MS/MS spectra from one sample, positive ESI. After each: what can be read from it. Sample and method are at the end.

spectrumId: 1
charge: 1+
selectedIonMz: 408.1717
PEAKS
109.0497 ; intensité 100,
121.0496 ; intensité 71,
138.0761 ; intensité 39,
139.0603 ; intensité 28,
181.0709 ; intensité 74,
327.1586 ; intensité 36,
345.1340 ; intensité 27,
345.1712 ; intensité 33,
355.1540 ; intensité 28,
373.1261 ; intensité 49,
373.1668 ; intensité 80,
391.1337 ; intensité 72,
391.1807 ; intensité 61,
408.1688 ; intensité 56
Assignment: Low-mass fragments fit 109.0497 C3H9O4+. Formula: undetermined. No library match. It comes off at 333 s.

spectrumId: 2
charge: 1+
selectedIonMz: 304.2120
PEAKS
95.0858 ; intensité 54 C7H11+,
99.0441 ; intensité 66 C5H7O2+,
114.0914 ; intensité 96 C6H12NO+,
116.0705 ; intensité 90 C5H10NO2+,
191.1070 ; intensité 66 C12H15O2+,
209.1169 ; intensité 62 C12H17O3+ loss of C3H13NO2,
223.1327 ; intensité 73 C13H19O3+ loss of C2H11NO2,
240.1229 ; intensité 87,
241.1436 ; intensité 84 C13H21O4+ loss of C2H9NO,
251.1281 ; intensité 100,
255.0844 ; intensité 57,
269.1383 ; intensité 95,
286.1106 ; intensité 54,
286.1438 ; intensité 57
Assignment: Best ion formula, uncertain: C15H30NO5+. This ion alone may not settle the call. It comes off at 334 s.

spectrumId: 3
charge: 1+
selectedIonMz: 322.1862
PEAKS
83.0493 ; intensité 5 C5H7O+,
89.0598 ; intensité 5 C4H9O2+,
101.0598 ; intensité 3,
111.0442 ; intensité 13 C6H7O2+,
127.0754 ; intensité 3,
129.0546 ; intensité 5 C6H9O3+,
155.0703 ; intensité 96 C8H11O3+,
173.0810 ; intensité 62 C8H13O4+,
217.1072 ; intensité 35 C10H17O5+,
261.1335 ; intensité 11 C12H21O6+ loss of C2H7NO,
305.1597 ; intensité 100 C14H25O7+ loss of NH3
Assignment: Tentatively 1,4,7,10,13-pentaoxacyclononadecane-14,19-dione, O=C1CCCCC(=O)OCCOCCOCCOCCO1 (C14H24O7, [M+NH4]+). It comes off at 334 s.
Possible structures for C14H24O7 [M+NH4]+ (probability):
- 1,4,7,10,13-pentaoxacyclononadecane-14,19-dione, O=C1CCCCC(=O)OCCOCCOCCOCCO1: 0.53
- something else: 0.47

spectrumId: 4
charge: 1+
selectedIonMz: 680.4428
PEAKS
81.0701 ; intensité 7 C6H9+,
87.0442 ; intensité 19 C4H7O2+,
89.0598 ; intensité 100 C4H9O2+,
99.0805 ; intensité 24 C6H11O+,
113.0962 ; intensité 4 C7H13O+,
131.0704 ; intensité 5 C6H11O3+,
133.0860 ; intensité 73 C6H13O3+,
143.1070 ; intensité 7 C8H15O2+,
177.1122 ; intensité 17 C8H17O4+,
187.1330 ; intensité 5 C10H19O3+,
239.1505 ; intensité 3,
283.1753 ; intensité 5 C12H27O7+,
663.4160 ; intensité 10 C30H63O15+ loss of NH3
Assignment: [M+NH4]+ of C30H62O15; a weak lead is OCCOCCOCCOCCOCCOCCOCCCCOCCOCCOCCOCCOCCOCCOCCO or something close to it. Likely class: Organooxygen compounds. It comes off at 340 s.
Possible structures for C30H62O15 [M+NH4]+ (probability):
- CCOCCOCCOCCOCCOCCOCCOCCOCCOCCOCCOCCOCCOCCOCCO: 0.30
- OCCOCCOCCOCCOCCOCCOCCCCOCCOCCOCCOCCOCCOCCOCCO: 0.17
- something else: 0.53

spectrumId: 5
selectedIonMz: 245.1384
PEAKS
83.0857 ; intensité 100 C6H11+,
93.0701 ; intensité 13 C7H9+,
95.0855 ; intensité 11 C7H11+,
111.0805 ; intensité 85 C7H11O+,
121.0649 ; intensité 9 C8H9O+,
129.0913 ; intensité 9 C7H13O2+,
139.0754 ; intensité 45 C8H11O2+,
143.1069 ; intensité 11 C8H15O2+,
157.0860 ; intensité 64 C8H13O3+ loss of C4H8O2,
170.1179 ; intensité 32,
175.0965 ; intensité 53 C8H15O4+ loss of C4H6O,
189.1121 ; intensité 57 C9H17O4+ loss of C3H4O,
228.1022 ; intensité 26,
245.1390 ; intensité 64 C12H21O5+ precursor
Assignment: C12H21O5+; most likely C12H20O5 as [M+H]+. No structure assigned. It comes off at 340 s.

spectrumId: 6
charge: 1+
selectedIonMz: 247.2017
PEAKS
97.1012 ; intensité 5 C7H13+,
107.0856 ; intensité 7 C8H11+,
113.0597 ; intensité 8 C6H9O2+,
125.0962 ; intensité 9 C8H13O+,
131.0704 ; intensité 7 C6H11O3+,
135.0805 ; intensité 8 C9H11O+,
142.1228 ; intensité 4,
152.1064 ; intensité 5 C9H14NO+ loss of C3H13NO2,
153.0911 ; intensité 8,
170.1177 ; intensité 100 C9H16NO2+ loss of C3H11NO,
185.0517 ; intensité 4,
202.1438 ; intensité 33 C10H20NO3+ loss of C2H7N,
203.1278 ; intensité 11
Assignment: Best ion formula, uncertain: C12H27N2O3+. It comes off at 341 s.

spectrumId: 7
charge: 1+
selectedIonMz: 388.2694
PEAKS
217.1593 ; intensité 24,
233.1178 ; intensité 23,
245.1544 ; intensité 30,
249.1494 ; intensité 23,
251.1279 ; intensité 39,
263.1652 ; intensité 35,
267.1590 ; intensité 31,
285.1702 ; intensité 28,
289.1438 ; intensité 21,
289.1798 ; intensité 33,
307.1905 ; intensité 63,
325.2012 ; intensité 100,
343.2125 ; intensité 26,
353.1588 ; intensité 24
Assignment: Neutral losses: C2H7N to 343.2125. Ranked ion formulas (unconfirmed): C20H38NO6+, score 0.27. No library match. It comes off at 341 s.

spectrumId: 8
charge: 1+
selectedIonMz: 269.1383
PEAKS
93.0698 ; intensité 10 C7H9+,
98.0966 ; intensité 15,
107.0855 ; intensité 10 C8H11+,
123.0804 ; intensité 10 C8H11O+,
125.0598 ; intensité 15 C7H9O2+,
126.0915 ; intensité 37,
127.0756 ; intensité 11 C7H11O2+,
167.0702 ; intensité 20 C9H11O3+,
205.1228 ; intensité 24 C13H17O2+ loss of CH2O2 + H2O,
209.1168 ; intensité 12 C12H17O3+ loss of C2H4O2,
223.1326 ; intensité 24 C13H19O3+ loss of CH2O2,
233.1181 ; intensité 13 C14H17O3+ loss of 2 H2O,
251.1281 ; intensité 56 C14H19O4+ loss of H2O,
269.1372 ; intensité 100 C14H21O5+ precursor
Assignment: C14H21O5+; most likely C14H20O5 as [M+H]+. No structure assigned. It comes off at 342 s.

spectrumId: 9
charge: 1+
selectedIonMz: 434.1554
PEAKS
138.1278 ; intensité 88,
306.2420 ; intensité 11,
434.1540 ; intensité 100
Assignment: Low-mass fragments fit 138.1278 C9H16N+. Ranked ion formulas (unconfirmed): C20H24N3O8+, score 0.18. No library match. It comes off at 343 s.

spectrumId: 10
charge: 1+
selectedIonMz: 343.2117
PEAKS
85.0649 ; intensité 40 C5H9O+,
114.0914 ; intensité 100,
121.1013 ; intensité 38 C9H13+,
139.0754 ; intensité 59 C8H11O2+,
149.0962 ; intensité 47 C10H13O+,
179.1068 ; intensité 94 C11H15O2+,
195.1381 ; intensité 57 C12H19O2+,
217.1590 ; intensité 47 C15H21O+,
221.1536 ; intensité 35 C14H21O2+,
225.1122 ; intensité 43 C12H17O4+,
241.1434 ; intensité 39 C13H21O4+,
245.1537 ; intensité 43 C16H21O2+ loss of C2H10O4,
280.1909 ; intensité 56,
289.1796 ; intensité 45 C18H25O3+ loss of 3 H2O
Assignment: C18H31O6+; most likely C18H30O6 as [M+H]+. No structure assigned. It comes off at 343 s.

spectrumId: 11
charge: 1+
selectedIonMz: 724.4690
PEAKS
81.0702 ; intensité 7 C6H9+,
87.0442 ; intensité 22 C4H7O2+,
89.0598 ; intensité 100 C4H9O2+,
99.0806 ; intensité 17 C6H11O+,
113.0961 ; intensité 4,
131.0704 ; intensité 5 C6H11O3+,
133.0860 ; intensité 74 C6H13O3+,
143.1072 ; intensité 9 C8H15O2+,
177.1121 ; intensité 14 C8H17O4+,
707.4386 ; intensité 6
Assignment: C32H70NO16+; most likely C32H66O16 as [M+NH4]+. No structure assigned. Likely class: Organooxygen compounds. It comes off at 347 s.

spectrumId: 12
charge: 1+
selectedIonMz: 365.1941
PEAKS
93.0701 ; intensité 3 C7H9+,
241.1232 ; intensité 2 C16H17O2+,
245.1185 ; intensité 2 C15H17O3+,
255.1385 ; intensité 3 C17H19O2+,
287.1289 ; intensité 3,
301.1446 ; intensité 5,
305.1409 ; intensité 2,
307.1520 ; intensité 10 C15H24NaO5+ loss of C3H6O,
319.1545 ; intensité 3,
329.1387 ; intensité 3,
329.1756 ; intensité 5,
347.1481 ; intensité 4,
347.1852 ; intensité 11,
365.1950 ; intensité 100 C18H30NaO6+ precursor
Assignment: C18H30NaO6+; most likely C18H30O6 as [M+Na]+. No structure assigned. A better scan would help confirm this. It comes off at 348 s.

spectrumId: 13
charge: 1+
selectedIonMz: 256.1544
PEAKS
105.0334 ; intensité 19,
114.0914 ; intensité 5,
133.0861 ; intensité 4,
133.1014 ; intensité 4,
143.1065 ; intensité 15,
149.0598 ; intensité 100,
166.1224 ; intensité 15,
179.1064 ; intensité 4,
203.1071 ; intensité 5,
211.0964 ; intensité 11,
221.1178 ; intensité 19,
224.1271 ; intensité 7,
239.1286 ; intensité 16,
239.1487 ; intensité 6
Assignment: C13H22NO4+; most likely C13H18O4 as [M+NH4]+. No structure assigned. Much of the strong signal is not assigned to this ion. It comes off at 350 s.

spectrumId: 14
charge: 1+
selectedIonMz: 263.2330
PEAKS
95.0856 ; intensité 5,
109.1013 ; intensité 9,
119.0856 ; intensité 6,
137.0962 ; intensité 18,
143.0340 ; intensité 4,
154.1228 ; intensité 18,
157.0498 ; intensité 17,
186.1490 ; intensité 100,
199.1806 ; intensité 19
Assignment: Ranked ion formulas (unconfirmed): C13H31N2O3+, score 0.30. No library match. It comes off at 354 s.

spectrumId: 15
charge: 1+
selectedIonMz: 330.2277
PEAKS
123.0805 ; intensité 16 C8H11O+,
167.1429 ; intensité 32 C11H19O+,
231.1387 ; intensité 18 C15H19O2+ loss of C2H13NO3,
235.1324 ; intensité 16 C14H19O3+ loss of C3H13NO2,
236.1649 ; intensité 71 C14H22NO2+ loss of C3H10O3,
249.1486 ; intensité 20 C15H21O3+ loss of C2H11NO2,
253.1913 ; intensité 100,
267.1225 ; intensité 16,
267.1589 ; intensité 27 C15H23O4+ loss of C2H9NO,
277.1432 ; intensité 22,
295.1183 ; intensité 18,
295.1541 ; intensité 26,
313.1276 ; intensité 17,
313.1633 ; intensité 17
Assignment: Best ion formula, uncertain: C17H32NO5+. It comes off at 359 s.
Possible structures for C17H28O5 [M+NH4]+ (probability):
- Arteether, CCOC1OC2OC3(C)CCC4C(C)CCC(C1C)C24OO3: 0.09
- CCOC1OC(OC(C)=O)C23OCCC2C(C)CCC3C1C: 0.04
- something else: 0.87

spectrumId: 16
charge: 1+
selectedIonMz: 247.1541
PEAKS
107.0856 ; intensité 6 C8H11+,
108.0889 ; intensité 9,
113.0598 ; intensité 100 C6H9O2+,
123.1169 ; intensité 8 C9H15+,
124.1203 ; intensité 21,
131.0704 ; intensité 44 C6H11O3+,
149.1329 ; intensité 4,
152.1153 ; intensité 3,
167.1431 ; intensité 4 C11H19O+ loss of CH4O4,
184.1697 ; intensité 3,
189.1120 ; intensité 4 C9H17O4+ loss of C3H6O,
202.1803 ; intensité 7
Assignment: C12H23O5+; most likely C12H22O5 as [M+H]+. No structure assigned. It comes off at 361 s.

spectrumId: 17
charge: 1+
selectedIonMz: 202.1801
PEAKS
81.0701 ; intensité 22 C6H9+,
83.0857 ; intensité 46 C6H11+,
86.0966 ; intensité 23 C5H12N+,
93.0700 ; intensité 27 C7H9+,
97.0649 ; intensité 48 C6H9O+,
97.1013 ; intensité 21 C7H13+,
107.0856 ; intensité 38 C8H11+ loss of C3H13NO2,
111.0806 ; intensité 21 C7H11O+ loss of C4H13NO,
121.1012 ; intensité 19 C9H13+ loss of C2H11NO2,
125.0963 ; intensité 22 C8H13O+ loss of C3H11NO,
149.1326 ; intensité 100 C11H17+ loss of 2 H2O + NH3,
167.1432 ; intensité 60 C11H19O+ loss of H2O + NH3,
170.1178 ; intensité 53,
184.1696 ; intensité 22 C11H22NO+ loss of H2O
Assignment: C11H24NO2+; most likely C11H23NO2 as [M+H]+. No structure assigned. It comes off at 362 s.
Possible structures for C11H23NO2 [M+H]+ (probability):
- 3-hydroxyundecanamide, CCCCCCCCC(O)CC(N)=O: 0.10
- 11-hydroxyundecanamide, NC(=O)CCCCCCCCCCO: 0.07
- something else: 0.83

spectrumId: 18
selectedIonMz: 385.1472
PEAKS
81.0702 ; intensité 1 C6H9+,
87.0441 ; intensité 2 C4H7O2+,
89.0598 ; intensité 11 C4H9O2+,
99.0442 ; intensité 19 C5H7O2+,
99.0806 ; intensité 3 C6H11O+,
117.0548 ; intensité 3 C5H9O3+,
133.0861 ; intensité 6 C6H13O3+,
143.1066 ; intensité 1 C8H15O2+,
177.1119 ; intensité 2 C8H17O4+,
183.0626 ; intensité 1 C7H12NaO4+,
225.0743 ; intensité 1 C9H14NaO5+,
350.1676 ; intensité 1,
368.1773 ; intensité 1,
385.1472 ; intensité 100 C16H26NaO9+ precursor
Assignment: Best ion formula, uncertain: C16H26NaO9+. It comes off at 363 s.

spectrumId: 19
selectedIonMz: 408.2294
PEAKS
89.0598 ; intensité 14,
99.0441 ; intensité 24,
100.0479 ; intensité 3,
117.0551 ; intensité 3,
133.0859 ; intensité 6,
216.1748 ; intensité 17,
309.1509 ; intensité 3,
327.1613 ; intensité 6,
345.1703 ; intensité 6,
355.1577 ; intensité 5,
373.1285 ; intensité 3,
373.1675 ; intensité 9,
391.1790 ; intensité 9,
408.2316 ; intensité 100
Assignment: Low-mass fragments fit 133.0859 C6H13O3+, 117.0551 C5H9O3+, 99.0441 C5H7O2+, 89.0598 C4H9O2+. Formula: undetermined. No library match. It comes off at 368 s.

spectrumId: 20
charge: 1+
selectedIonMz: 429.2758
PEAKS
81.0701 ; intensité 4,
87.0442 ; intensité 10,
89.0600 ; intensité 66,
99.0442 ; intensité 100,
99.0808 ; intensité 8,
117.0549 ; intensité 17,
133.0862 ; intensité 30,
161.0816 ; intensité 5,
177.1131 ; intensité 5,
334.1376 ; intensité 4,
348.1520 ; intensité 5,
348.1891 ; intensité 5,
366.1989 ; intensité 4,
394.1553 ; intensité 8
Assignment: Low-mass fragments fit 133.0862 C6H13O3+, 117.0549 C5H9O3+, 99.0808 C6H11O+, 99.0442 C5H7O2+, 89.0600 C4H9O2+, 87.0442 C4H7O2+. Formula: undetermined. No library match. It comes off at 378 s.

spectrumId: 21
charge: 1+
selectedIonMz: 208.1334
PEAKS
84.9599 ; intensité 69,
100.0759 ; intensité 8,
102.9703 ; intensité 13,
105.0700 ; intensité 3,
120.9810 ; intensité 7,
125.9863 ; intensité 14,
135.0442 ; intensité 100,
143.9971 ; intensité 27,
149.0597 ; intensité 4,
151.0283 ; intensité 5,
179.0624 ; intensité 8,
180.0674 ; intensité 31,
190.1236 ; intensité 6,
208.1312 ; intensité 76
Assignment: Composition C12H18NO2+; not identified further. It comes off at 378 s.

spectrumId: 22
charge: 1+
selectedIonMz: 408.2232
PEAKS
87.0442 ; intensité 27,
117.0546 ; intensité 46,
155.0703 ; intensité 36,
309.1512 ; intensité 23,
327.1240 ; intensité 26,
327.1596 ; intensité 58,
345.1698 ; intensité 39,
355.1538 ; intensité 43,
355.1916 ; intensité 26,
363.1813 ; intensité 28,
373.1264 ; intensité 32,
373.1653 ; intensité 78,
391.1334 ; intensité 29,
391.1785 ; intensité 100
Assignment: Composition C18H34NO9+; not identified further. A better scan would help confirm this. It comes off at 379 s.

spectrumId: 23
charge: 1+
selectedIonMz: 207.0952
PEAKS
93.0701 ; intensité 2 C7H9+,
105.0698 ; intensité 3 C8H9+,
107.0857 ; intensité 2 C8H11+,
119.0855 ; intensité 3 C9H11+ loss of C2H4N2S,
147.0804 ; intensité 3,
147.1170 ; intensité 4 C11H15+ loss of N2S,
149.0962 ; intensité 9,
150.0251 ; intensité 2 C7H6N2S+•,
161.1326 ; intensité 3,
165.1273 ; intensité 2,
178.0562 ; intensité 3 C9H10N2S+•,
179.0640 ; intensité 13 C9H11N2S+ loss of C2H4,
189.1273 ; intensité 3,
207.0953 ; intensité 100 C11H15N2S+ precursor
Assignment: Best ion formula, uncertain: C11H15N2S+. It comes off at 381 s.
Possible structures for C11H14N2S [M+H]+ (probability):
- N,N-diethyl-1,3-benzothiazol-2-amine, CCN(CC)c1nc2ccccc2s1: 0.14
- something else: 0.86

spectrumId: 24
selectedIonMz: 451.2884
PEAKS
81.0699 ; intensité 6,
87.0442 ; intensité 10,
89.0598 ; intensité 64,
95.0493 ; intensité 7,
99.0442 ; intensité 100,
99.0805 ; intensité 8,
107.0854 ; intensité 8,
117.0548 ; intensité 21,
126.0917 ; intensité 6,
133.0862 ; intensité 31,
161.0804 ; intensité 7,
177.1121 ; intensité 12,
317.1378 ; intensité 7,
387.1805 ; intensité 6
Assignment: Low-mass fragments fit 133.0862 C6H13O3+, 126.0917 C7H12NO+, 117.0548 C5H9O3+, 107.0854 C8H11+, 99.0805 C6H11O+, 99.0442 C5H7O2+, 95.0493 C6H7O+, 89.0598 C4H9O2+, 87.0442 C4H7O2+, 81.0699 C6H9+. Formula: undetermined. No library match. It comes off at 383 s.

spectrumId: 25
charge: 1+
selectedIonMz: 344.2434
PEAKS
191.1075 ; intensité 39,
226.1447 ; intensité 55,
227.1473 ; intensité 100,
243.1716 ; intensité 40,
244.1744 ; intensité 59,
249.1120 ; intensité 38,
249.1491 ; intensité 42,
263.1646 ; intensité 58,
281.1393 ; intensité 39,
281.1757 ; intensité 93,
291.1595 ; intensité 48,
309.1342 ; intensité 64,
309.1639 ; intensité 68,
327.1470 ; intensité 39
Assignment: Composition C18H34NO5+; not identified further. A better scan would help confirm this. It comes off at 383 s.

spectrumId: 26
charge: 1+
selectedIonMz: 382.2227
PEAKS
115.0755 ; intensité 21 C6H11O2+,
117.0548 ; intensité 16 C5H9O3+,
117.0911 ; intensité 100 C6H13O2+,
175.1333 ; intensité 45 C9H19O3+,
233.1755 ; intensité 15 C12H25O4+,
285.1485 ; intensité 27 C18H21O3+ loss of C2H11NO3,
289.1430 ; intensité 17 C17H21O4+ loss of C3H11NO2,
303.1595 ; intensité 34 C18H23O4+ loss of C2H9NO2,
321.1700 ; intensité 24 C18H25O5+ loss of C2H7NO,
331.1540 ; intensité 31,
349.1277 ; intensité 15,
349.1647 ; intensité 46,
367.1761 ; intensité 30,
367.2686 ; intensité 38
Assignment: C20H32NO6+; most likely C20H28O6 as [M+NH4]+. No structure assigned. It comes off at 387 s.

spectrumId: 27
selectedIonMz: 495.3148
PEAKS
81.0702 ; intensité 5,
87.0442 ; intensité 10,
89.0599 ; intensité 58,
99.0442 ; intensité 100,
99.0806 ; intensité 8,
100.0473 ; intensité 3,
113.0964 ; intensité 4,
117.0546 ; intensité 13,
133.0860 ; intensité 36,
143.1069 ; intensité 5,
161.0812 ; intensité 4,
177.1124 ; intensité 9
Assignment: Low-mass fragments fit 133.0860 C6H13O3+, 117.0546 C5H9O3+, 99.0806 C6H11O+, 99.0442 C5H7O2+, 89.0599 C4H9O2+, 87.0442 C4H7O2+, 81.0702 C6H9+. Ranked ion formulas (unconfirmed): C24H47O10+, score 0.10. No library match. It comes off at 388 s.

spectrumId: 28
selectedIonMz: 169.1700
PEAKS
81.0702 ; intensité 5 C6H9+ loss of C4H12N2,
86.0966 ; intensité 78 C5H12N+ loss of C5H9N,
93.0700 ; intensité 7,
95.0493 ; intensité 5,
100.1121 ; intensité 3,
109.0649 ; intensité 4,
109.1013 ; intensité 4 C8H13+ loss of C2H8N2,
111.0805 ; intensité 14,
113.1074 ; intensité 8 C6H13N2+ loss of C4H8,
124.1122 ; intensité 5 C8H14N+ loss of C2H7N,
125.1074 ; intensité 12 C7H13N2+ loss of C3H8,
140.1310 ; intensité 4,
146.0301 ; intensité 5,
169.1701 ; intensité 100 C10H21N2+ precursor
Assignment: C10H21N2+; most likely C10H20N2 as [M+H]+. No structure assigned. It comes off at 391 s.

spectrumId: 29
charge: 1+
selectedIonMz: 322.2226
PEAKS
95.0492 ; intensité 27 C6H7O+,
101.0597 ; intensité 66 C5H9O2+,
105.0336 ; intensité 46 C7H5O+,
107.0856 ; intensité 23 C8H11+,
125.0960 ; intensité 49 C8H13O+,
153.0907 ; intensité 22 C9H13O2+,
203.1272 ; intensité 24 C10H19O4+,
227.1067 ; intensité 30,
259.1543 ; intensité 100 C13H23O5+ loss of C2H9NO,
287.1282 ; intensité 68,
304.1576 ; intensité 52,
304.1905 ; intensité 33,
305.1388 ; intensité 55,
305.1754 ; intensité 43
Assignment: Best ion formula, uncertain: C15H32NO6+. It comes off at 391 s.

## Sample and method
Source given for the study: environmental samples
Mass spectrometer: Q Exactive
Sample: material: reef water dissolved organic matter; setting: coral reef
Dataset: Moorea2021 Diel PearlJam Recharge
